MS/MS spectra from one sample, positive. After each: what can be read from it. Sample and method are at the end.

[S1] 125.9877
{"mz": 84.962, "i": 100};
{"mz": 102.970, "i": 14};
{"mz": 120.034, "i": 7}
Reads as calcium adduct ion (CaC3H4NO2+). A better scan would help confirm this. Observed at 0.2 min.

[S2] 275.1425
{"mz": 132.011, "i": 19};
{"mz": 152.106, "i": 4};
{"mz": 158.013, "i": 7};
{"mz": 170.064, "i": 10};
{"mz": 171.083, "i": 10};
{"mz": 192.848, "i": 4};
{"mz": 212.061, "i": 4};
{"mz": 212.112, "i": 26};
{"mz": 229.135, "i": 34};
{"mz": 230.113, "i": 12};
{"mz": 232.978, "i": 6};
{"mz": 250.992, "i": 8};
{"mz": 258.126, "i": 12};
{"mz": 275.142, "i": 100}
Losses from the precursor: CH2O2 to 229.135. Candidate ion formulas, none certain: C12H23N2O3S+ (68% of fragment height). Top candidate: [M+H]+ of C12H22N2O3S. Under C12H23N2O3S+: fragments: 229.135 C11H21N2OS+, 212.112 C11H18NOS+, 171.083 C9H15OS+, 170.064 C8H12NOS+, 152.106 C9H14NO+, 132.011 C4H6NO2S+. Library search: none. Observed at 2.3 min.

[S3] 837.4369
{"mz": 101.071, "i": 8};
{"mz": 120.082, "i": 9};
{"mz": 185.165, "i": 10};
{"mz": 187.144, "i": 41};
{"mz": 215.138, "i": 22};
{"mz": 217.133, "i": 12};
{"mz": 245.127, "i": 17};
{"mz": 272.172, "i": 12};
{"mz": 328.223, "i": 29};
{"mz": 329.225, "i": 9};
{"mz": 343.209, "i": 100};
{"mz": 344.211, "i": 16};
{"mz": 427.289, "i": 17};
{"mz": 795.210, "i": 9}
Low-mass fragments fit 101.071 C4H9N2O+. No formula scored well. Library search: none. Observed at 3.4 min.

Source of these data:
Organism or sample type: Homo sapiens
Instrument: maXis
Preparation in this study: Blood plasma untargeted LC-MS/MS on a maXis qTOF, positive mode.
Time: 005 min after dosing
Material: blood plasma
Clinical group: after antibiotics
Treatment: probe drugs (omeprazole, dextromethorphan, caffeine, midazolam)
Method: LC-MS/MS positive mode maXis
Title: INN - Drug Metabolism Blood
